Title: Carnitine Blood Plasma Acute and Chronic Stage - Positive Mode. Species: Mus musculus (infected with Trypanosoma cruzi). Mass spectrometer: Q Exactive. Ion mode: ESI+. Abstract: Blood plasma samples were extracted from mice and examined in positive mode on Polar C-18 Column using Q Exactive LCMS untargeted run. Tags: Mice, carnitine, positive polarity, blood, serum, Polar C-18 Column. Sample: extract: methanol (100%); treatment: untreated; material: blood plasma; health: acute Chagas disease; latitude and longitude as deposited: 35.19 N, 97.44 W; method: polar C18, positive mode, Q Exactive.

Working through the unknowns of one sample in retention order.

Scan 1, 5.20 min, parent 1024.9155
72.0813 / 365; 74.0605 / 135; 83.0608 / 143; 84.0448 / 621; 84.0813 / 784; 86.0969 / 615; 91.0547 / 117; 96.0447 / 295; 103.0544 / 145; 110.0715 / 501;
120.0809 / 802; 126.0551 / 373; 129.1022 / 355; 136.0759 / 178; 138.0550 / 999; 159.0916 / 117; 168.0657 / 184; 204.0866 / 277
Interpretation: By mass alone: 159.0916 C10H11N2+, 120.0809 C8H10N+, 110.0715 C5H8N3+, 103.0544 C8H7+, 96.0447 C5H6NO+, 91.0547 C7H7+, 86.0969 C5H12N+, 84.0813 C5H10N+, 84.0448 C4H6NO+, 83.0608 C4H7N2+, 74.0605 C3H8NO+, 72.0813 C4H10N+. Commonly read as 120.0809 (phenylalanine immonium), 110.0715 (histidine immonium), 86.0969 (leucine or isoleucine immonium), though other structures fit. No confident formula. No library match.

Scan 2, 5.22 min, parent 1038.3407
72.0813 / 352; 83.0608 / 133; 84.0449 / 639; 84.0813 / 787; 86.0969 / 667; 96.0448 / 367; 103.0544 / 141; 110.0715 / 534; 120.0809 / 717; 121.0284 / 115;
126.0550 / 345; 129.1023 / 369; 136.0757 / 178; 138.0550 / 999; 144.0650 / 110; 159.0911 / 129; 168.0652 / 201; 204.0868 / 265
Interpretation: By mass alone: 120.0809 C8H10N+, 110.0715 C5H8N3+, 103.0544 C8H7+, 96.0448 C5H6NO+, 86.0969 C5H12N+, 84.0813 C5H10N+, 84.0449 C4H6NO+, 83.0608 C4H7N2+, 72.0813 C4H10N+. Commonly read as 120.0809 (phenylalanine immonium), 110.0715 (histidine immonium), 86.0969 (leucine or isoleucine immonium), though other structures fit. No confident formula. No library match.

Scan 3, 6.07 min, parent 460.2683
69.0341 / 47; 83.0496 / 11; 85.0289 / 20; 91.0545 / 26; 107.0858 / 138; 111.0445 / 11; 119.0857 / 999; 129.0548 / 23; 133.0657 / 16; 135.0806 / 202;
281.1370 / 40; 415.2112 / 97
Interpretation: By mass alone: 119.0857 C9H11+, 107.0858 C8H11+. Tentative formulas, best first: C26H38NO6+ (score 0.49, explains 94%). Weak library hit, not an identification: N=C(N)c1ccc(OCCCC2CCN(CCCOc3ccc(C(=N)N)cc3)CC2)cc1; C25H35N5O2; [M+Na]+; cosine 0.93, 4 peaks.

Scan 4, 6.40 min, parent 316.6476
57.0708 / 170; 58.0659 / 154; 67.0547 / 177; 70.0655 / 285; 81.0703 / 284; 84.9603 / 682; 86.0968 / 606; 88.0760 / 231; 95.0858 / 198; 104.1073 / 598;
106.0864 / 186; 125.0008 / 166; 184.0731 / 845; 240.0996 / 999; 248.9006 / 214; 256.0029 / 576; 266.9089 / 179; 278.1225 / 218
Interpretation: By mass alone: 106.0864 C4H12NO2+, 104.1073 C5H14NO+, 95.0858 C7H11+, 88.0760 C4H10NO+, 86.0968 C5H12N+, 81.0703 C6H9+, 70.0655 C4H8N+, 67.0547 C5H7+, 58.0659 C3H8N+, 57.0708 C4H9+. Commonly read as 104.1073 (choline), 70.0655 (proline immonium), though other structures fit. No confident formula. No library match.

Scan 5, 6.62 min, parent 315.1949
69.0705 / 32; 84.9600 / 234; 117.0699 / 43 "C9H9+"; 131.0858 / 104 "C10H11+"; 131.9964 / 30; 145.0648 / 41 "C10H9O+"; 171.0802 / 56 "C12H11O+"; 187.1118 / 999 "C13H15O+"; 194.9114 / 121; 199.1121 / 56 "C14H15O+";
212.9222 / 43; 213.1279 / 51 "C15H17O+"; 227.1425 / 44; 245.0289 / 30; 250.9004 / 58; 268.9122 / 137; 273.9169 / 48; 315.1965 / 756 "precursor"
Interpretation: [M+H]+ of C20H26O3; probably CC(C)c1ccc2c(c1)C(=O)CC1C(C)(C(=O)O)CCCC21C or a near isomer. (p = 0.79).
Ranked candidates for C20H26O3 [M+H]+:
- CC(C)c1ccc2c(c1)C(=O)CC1C(C)(C(=O)O)CCCC21C, p=20%
- CC(C)c1ccc2c(c1)C(=O)CC1C(C)(C)CCCC21C(=O)O, p=13%
- CC(C)c1ccc2c(c1)C(=O)CC1(C)C(C(=O)O)CCCC21C, p=12%
- CC(C)c1ccc2c(c1)CC(=O)C1C(C)(C(=O)O)CCCC21C, p=10%
- CC(C)c1ccc2c(c1)C(=O)CC1C(C)(OC=O)CCCC21C, p=9%
- something else, p=36%

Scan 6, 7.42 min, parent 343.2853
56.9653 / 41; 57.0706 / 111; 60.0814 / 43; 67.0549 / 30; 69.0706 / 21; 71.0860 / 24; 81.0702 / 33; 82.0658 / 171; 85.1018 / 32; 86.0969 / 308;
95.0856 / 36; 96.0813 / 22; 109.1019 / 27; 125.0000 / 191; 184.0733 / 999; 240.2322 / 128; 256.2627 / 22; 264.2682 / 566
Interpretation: By mass alone: 86.0969 C5H12N+, 82.0658 C5H8N+, 57.0706 C4H9+. No confident formula. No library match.

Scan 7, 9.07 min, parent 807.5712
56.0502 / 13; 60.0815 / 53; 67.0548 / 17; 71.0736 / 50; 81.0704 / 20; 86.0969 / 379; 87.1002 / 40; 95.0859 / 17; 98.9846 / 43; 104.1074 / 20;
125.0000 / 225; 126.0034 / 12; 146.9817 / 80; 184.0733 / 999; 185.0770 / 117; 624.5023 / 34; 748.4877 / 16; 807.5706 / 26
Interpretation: Best ion formula, uncertain: C44H82NNaO8P+. The selected precursor is its M+1 isotope peak. (p = 0.81)

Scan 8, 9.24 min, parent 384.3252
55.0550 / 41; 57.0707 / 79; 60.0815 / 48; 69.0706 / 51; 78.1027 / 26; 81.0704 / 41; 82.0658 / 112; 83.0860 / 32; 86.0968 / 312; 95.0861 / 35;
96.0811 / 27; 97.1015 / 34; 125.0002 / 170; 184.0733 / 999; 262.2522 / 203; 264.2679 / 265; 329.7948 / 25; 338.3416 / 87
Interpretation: By mass alone: 86.0968 C5H12N+, 82.0658 C5H8N+, 69.0706 C5H9+, 57.0707 C4H9+. No confident formula. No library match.

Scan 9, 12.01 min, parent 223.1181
73.0291 / 999 "C3H5O2+"; 89.0600 / 405 "C4H9O2+"; 97.0765 / 246; 109.0763 / 120; 110.0715 / 221; 111.0920 / 115; 112.0873 / 134; 114.1029 / 110; 122.0715 / 103; 124.0873 / 134;
133.0861 / 145 "C6H13O3+"; 136.0871 / 252; 138.1024 / 97; 163.0976 / 121 "C7H15O4+"; 164.0831 / 182; 177.1134 / 285 "C8H17O4+"; 206.1412 / 138; 223.1196 / 119 "precursor"
Interpretation: Likely 2-[2-[2-(2-hydroxyethoxy)ethoxy]ethoxy]ethyl formate, O=COCCOCCOCCOCCO (C9H18O6, [M+H]+). (p = 0.74).
Ranked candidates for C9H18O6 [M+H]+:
- 2-[2-[2-(2-hydroxyethoxy)ethoxy]ethoxy]ethyl formate, O=COCCOCCOCCOCCO, p=74%
- something else, p=26%
